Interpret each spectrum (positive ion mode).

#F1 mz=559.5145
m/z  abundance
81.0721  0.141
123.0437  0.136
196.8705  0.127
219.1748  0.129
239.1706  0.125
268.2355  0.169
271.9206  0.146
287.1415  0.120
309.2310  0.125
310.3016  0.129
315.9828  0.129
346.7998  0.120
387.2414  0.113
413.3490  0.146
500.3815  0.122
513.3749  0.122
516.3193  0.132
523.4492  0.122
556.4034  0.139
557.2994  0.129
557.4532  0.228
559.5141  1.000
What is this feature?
Tentative composition C34H68N2NaO2+. This ion alone may not settle the call. RT 629 s.

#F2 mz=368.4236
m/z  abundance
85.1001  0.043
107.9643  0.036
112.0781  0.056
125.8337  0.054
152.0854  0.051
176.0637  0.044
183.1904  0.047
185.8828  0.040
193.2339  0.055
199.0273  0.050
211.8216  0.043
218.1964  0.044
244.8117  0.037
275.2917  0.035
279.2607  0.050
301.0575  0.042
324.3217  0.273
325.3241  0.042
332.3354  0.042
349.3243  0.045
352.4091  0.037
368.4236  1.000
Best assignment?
Tentative composition C25H54N+. A better scan would help confirm this. RT 689 s.

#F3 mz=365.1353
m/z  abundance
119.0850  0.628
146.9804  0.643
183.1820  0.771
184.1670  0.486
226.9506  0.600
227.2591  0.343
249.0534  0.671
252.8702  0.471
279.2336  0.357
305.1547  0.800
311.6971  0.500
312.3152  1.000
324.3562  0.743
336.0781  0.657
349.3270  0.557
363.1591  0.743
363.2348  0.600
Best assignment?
Tentative composition C20H22NaO5+. A better scan would help confirm this. Much of the strong signal is not assigned to this ion. RT 728 s.

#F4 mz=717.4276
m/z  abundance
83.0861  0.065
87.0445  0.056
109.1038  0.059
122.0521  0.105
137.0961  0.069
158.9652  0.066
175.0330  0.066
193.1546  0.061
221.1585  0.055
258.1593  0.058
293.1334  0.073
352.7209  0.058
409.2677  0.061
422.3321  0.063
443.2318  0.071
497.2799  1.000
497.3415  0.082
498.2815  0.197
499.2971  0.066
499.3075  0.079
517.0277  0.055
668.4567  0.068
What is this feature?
Small ions: 87.0445 C4H7O2+, 83.0861 C6H11+. Formula: undetermined. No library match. RT 724 s.

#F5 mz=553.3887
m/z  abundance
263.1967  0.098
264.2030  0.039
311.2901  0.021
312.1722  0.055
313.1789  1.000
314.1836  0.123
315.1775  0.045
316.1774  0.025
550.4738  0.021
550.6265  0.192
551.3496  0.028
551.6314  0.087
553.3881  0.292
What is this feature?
Tentative composition C30H58NaO5S+. RT 657 s.
Candidates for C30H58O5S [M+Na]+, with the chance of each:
Didodecyl 3,3'-sulphinylbispropionate, CCCCCCCCCCCCOC(=O)CC[S+]([O-])CCC(=O)OCCCCCCCCCCCC 0.37
not listed 0.63
Peak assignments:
263.1967 C15H28NaO2+
313.1789 C15H30NaO3S+
553.3881 precursor

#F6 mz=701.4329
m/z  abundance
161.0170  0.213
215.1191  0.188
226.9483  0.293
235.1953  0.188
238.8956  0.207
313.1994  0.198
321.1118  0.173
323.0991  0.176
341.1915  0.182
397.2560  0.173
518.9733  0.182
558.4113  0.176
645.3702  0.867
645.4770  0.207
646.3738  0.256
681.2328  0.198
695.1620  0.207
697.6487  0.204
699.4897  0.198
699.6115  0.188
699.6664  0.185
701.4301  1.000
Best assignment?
Losses from the precursor: C4H8 to 645.3702. Formula: undetermined. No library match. RT 748 s.

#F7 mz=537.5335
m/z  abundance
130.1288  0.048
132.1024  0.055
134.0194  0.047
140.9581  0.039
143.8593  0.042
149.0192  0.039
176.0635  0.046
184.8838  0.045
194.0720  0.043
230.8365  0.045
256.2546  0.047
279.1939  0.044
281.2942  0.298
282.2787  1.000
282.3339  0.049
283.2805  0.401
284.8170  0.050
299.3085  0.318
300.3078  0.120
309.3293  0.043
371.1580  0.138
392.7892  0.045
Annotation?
Likely formula C34H68N2O2 ([M+H]+, ion C34H69N2O2+). A better scan would help confirm this. RT 631 s.
Candidates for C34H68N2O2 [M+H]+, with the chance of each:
N-[2-(hexadecanoylamino)ethyl]hexadecanamide, CCCCCCCCCCCCCCCC(=O)NCCNC(=O)CCCCCCCCCCCCCCC 0.15
not listed 0.85
Peak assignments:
132.1024 C6H14NO2+
281.2942 C18H37N2+
282.2787 C18H36NO+

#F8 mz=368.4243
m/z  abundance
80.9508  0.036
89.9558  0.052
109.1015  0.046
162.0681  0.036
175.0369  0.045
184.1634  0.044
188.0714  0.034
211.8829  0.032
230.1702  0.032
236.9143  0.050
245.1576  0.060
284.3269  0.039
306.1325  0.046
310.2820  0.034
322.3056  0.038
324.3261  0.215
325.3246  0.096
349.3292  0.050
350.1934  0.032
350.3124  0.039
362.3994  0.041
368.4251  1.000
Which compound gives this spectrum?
Tentative composition C25H54N+. RT 752 s.

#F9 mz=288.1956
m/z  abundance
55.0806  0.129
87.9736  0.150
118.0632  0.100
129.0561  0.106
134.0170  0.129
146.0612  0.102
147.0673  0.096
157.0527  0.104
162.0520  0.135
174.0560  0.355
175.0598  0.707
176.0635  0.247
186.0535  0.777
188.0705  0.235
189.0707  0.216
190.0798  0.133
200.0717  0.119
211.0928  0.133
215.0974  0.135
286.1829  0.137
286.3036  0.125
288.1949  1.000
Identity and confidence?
Tentative composition C18H26NO2+. Much of the strong signal is not assigned to this ion. RT 673 s.

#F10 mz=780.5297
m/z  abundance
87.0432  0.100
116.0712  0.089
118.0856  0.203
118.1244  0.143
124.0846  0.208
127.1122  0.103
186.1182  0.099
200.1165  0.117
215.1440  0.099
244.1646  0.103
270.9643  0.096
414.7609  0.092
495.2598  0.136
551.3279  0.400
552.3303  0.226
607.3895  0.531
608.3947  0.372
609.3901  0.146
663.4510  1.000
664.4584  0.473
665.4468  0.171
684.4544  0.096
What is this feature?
Small ions: 127.1122 C8H15O+, 118.0856 C5H12NO2+, 116.0712 C5H10NO2+, 87.0432 C4H7O2+. Formula: undetermined. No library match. RT 781 s.

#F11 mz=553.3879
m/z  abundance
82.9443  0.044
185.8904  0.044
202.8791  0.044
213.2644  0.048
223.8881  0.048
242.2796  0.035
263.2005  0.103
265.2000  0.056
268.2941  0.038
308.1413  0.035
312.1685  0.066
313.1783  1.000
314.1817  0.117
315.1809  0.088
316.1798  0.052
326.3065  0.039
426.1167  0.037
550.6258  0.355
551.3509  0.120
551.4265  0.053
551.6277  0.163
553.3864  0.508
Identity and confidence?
Tentative composition C30H58NaO5S+. RT 656 s.
Candidates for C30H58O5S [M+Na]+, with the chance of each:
Didodecyl 3,3'-sulphinylbispropionate, CCCCCCCCCCCCOC(=O)CC[S+]([O-])CCC(=O)OCCCCCCCCCCCC 0.48
not listed 0.52
Peak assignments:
263.2005 C17H27O2+
265.2000 C13H29O5+
313.1783 C15H30NaO3S+
553.3864 precursor

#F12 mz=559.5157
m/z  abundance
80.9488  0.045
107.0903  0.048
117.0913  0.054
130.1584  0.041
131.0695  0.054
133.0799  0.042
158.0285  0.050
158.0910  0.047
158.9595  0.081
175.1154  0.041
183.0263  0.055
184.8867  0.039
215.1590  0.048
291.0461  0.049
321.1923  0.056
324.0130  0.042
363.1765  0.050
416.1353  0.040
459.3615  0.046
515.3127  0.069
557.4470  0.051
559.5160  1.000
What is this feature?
Tentative composition C34H68N2NaO2+. This ion alone may not settle the call. RT 633 s.

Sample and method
Sample origin: Pseudomonas aeruginosa
Acquired on: maXis
Preparation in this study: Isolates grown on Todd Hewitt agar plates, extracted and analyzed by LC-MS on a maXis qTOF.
Medium: Todd Hewitt agar
Material: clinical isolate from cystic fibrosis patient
Study: CF Strains Todd Hewitt Agar
Accession: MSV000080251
